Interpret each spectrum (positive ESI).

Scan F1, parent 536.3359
81.0355	1
81.0724	2
86.0980	52	C5H12N+
87.1017	3
95.0861	1
98.9853	8	H4O4P+
104.1088	29	C5H14NO+
105.1123	2
125.0018	48	C2H6O4P+
143.0109	2
166.0633	2
184.0742	100	C5H15NO4P+
185.0316	1
185.0793	6
258.1166	1
518.3263	2
534.3141	2
536.3346	13	C26H51NO8P+ precursor
Annotation: C26H51NO8P+; most likely C26H50NO8P as [M+H]+. No structure assigned. Class: Glycerophospholipids. Estimated probability 0.99. Eluted at 182 s.

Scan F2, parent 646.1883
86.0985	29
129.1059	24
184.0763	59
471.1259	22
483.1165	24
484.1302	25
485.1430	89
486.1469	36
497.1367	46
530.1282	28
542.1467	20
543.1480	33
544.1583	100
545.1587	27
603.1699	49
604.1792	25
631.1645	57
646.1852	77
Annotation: Precursor loses C2H2O to 604.1792, C6H10O5 to 484.1302. Small ions: 86.0985 C5H12N+. Tentative formulas, best first: C23H36NO20+ (96% of fragment height). Eluted at 184 s.

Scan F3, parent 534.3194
79.0555	2
81.0708	5	C6H9+
86.0986	54	C5H12N+
87.1043	2
91.0579	3
95.0500	2
95.0862	2
98.9856	7	H4O4P+
104.1089	31	C5H14NO+
105.1116	4
125.0011	40	C2H6O4P+
143.0144	5
184.0750	100
185.0772	4
277.2153	2
518.3219	5
519.3282	2
534.3154	10
Annotation: A weak lead: PC 18:2, C26H48NO8P, [M+H]+. Estimated probability 0.70. Eluted at 177 s.

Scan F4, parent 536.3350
81.0316	2
81.0720	4
84.0579	2
86.0983	78	C5H12N+
87.1020	3
95.0857	3
97.0688	2
98.9860	9	H4O4P+
104.1076	43	C5H14NO+
105.1094	3
125.0005	55	C2H6O4P+
147.1071	2
166.0635	3
184.0747	100	C5H15NO4P+
185.0752	5
238.9970	3
258.1131	2
536.3354	8	C26H51NO8P+ precursor
Annotation: C26H51NO8P+; most likely C26H50NO8P as [M+H]+. No structure assigned. Class: Glycerophospholipids. Estimated probability 0.98. Eluted at 184 s.

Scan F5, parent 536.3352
79.0562	1
81.0740	2
83.0873	2
86.0984	55	C5H12N+
87.0997	2
93.0733	3
95.0855	2
98.9852	8	H4O4P+
104.1084	40	C5H14NO+
105.1134	2
125.0004	49	C2H6O4P+
126.0056	2
135.0797	2
143.0154	4
184.0744	100	C5H15NO4P+
185.0782	3
534.3229	2
536.3323	13
Annotation: C26H51NO8P+; most likely C26H50NO8P as [M+H]+. No structure assigned. Class: Glycerophospholipids. Estimated probability 0.99. Eluted at 183 s.

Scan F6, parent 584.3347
79.0564	3
81.0733	2
86.0976	66	C5H12N+
87.1023	3
93.0742	2
98.9879	5
104.1080	34	C5H14NO+
105.1125	4
125.0017	64	C2H6O4P+
127.0071	2
143.0100	3
184.0746	100	C5H15NO4P+
185.0779	5
258.1097	3
566.3231	10	C30H49NO7P+ (H2O lost)
567.3295	4
568.3376	3
582.3149	3
Annotation: A weak lead: LPC 22:6;O, C30H50NO8P, [M+H]+. Estimated probability 0.58. Eluted at 177 s.

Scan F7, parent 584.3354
86.0985	58	C5H12N+
87.1012	2
91.0544	2
98.9851	7	H4O4P+
104.1087	28	C5H14NO+
105.1100	2
116.0544	3
119.0872	2
125.0007	61	C2H6O4P+
143.0111	3
166.0713	2
184.0748	100	C5H15NO4P+
185.0806	3
258.1106	3
566.3229	7	C30H49NO7P+ (H2O lost)
567.3412	2
568.3390	2
584.3381	7	C30H51NO8P+ precursor
Annotation: A weak lead: LPC 22:6;O, C30H50NO8P, [M+H]+. Estimated probability 0.57. Eluted at 182 s.

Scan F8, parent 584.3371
79.0568	3
81.0718	4	C6H9+
86.0982	51	C5H12N+
91.0576	3
93.0713	3
98.9866	6	H4O4P+
104.1086	33	C5H14NO+
119.0910	2
125.0013	55	C2H6O4P+
133.1029	2
143.0132	5
184.0747	100	C5H15NO4P+
185.0799	6
267.0580	2
342.1371	2
523.2314	2
557.1759	2
566.3337	5	C30H49NO7P+ (H2O lost)
Annotation: A weak lead: LPC 22:6;O, C30H50NO8P, [M+H]+. Estimated probability 0.57. Eluted at 185 s.

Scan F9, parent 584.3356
81.0748	3
86.0983	59	C5H12N+
87.1027	3
91.0553	2
93.0717	3
95.0460	3
98.9859	7	H4O4P+
104.1085	33	C5H14NO+
125.0008	41	C2H6O4P+
136.0674	3
143.0143	3
181.0232	3
184.0752	100
185.0767	3
226.2552	8	C15H32N+
258.1147	3
566.3272	4
584.3374	6	C30H51NO8P+ precursor
Annotation: A weak lead: LPC 22:6;O, C30H50NO8P, [M+H]+. Estimated probability 0.57. Eluted at 187 s.

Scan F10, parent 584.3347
81.0708	3
86.0987	53	C5H12N+
87.0484	4
87.1036	3
91.0570	4
93.0715	3
98.9840	3
104.1080	29	C5H14NO+
105.0455	5
105.0702	3
125.0005	33	C2H6O4P+
129.0707	3
145.0676	3
184.0750	100
185.0756	4
568.3338	6
582.3174	4
584.3314	15
Annotation: A weak lead: LPC 22:6;O, C30H50NO8P, [M+H]+. Estimated probability 0.57. Eluted at 189 s.

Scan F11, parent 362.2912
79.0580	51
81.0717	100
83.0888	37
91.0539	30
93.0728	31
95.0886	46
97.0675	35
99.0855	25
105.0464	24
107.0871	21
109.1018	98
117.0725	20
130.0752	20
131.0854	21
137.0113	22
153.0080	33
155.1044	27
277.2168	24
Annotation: Probably FA 18:1;O3 methyl ester, C19H36O5, as [M+NH4]+. Eluted at 180 s.

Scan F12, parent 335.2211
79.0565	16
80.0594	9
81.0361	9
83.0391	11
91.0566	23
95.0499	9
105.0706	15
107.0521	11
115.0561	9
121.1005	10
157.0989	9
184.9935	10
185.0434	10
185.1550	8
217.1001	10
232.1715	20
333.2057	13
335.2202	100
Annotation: The ion is C20H31O4+. This scan alone may not settle the call. Eluted at 194 s.

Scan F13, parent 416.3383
85.0297	100	C4H5O2+
91.0538	6	C7H7+
95.0893	12
105.0213	5
105.0711	17	C8H9+
106.0494	5	C3H8NO3+
107.0854	5	C8H11+
119.0877	34	C9H11+
128.0383	5
133.0610	5
134.0699	5
135.0839	12
144.1054	5
167.0868	5	C13H11+
187.1136	9	C13H15O+
212.1524	5
348.0280	4
416.3444	27	C23H46NO5+ precursor
Annotation: Best ion formula, uncertain: C23H46NO5+. This scan alone may not settle the call. Estimated probability 0.75. Eluted at 194 s.

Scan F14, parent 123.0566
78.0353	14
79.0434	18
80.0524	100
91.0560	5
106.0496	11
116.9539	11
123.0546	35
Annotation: The ion is C6H7N2O+. This scan alone may not settle the call. Some main peaks are unassigned, so the spectrum may be mixed. Eluted at 189 s.

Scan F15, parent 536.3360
81.0727	3
86.0983	55	C5H12N+
93.0705	3
95.0538	3
98.9881	15
104.1084	37	C5H14NO+
117.0736	3
125.0017	49	C2H6O4P+
130.0573	3
131.0523	3
143.0183	3
155.9924	3
166.0693	5
184.0750	100
185.0794	5
240.1005	4	C8H19NO5P+
504.3405	3
536.3287	3
Annotation: C26H51NO8P+; most likely C26H50NO8P as [M+H]+. No structure assigned. Class: Glycerophospholipids. Estimated probability 0.96. Eluted at 186 s.

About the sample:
Species: Mus musculus
Mass spectrometer: maXis
Study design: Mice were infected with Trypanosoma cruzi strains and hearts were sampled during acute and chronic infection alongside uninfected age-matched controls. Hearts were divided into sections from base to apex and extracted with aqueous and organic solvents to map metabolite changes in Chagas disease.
Run details: health: uninfected control; material: heart tissue
Study: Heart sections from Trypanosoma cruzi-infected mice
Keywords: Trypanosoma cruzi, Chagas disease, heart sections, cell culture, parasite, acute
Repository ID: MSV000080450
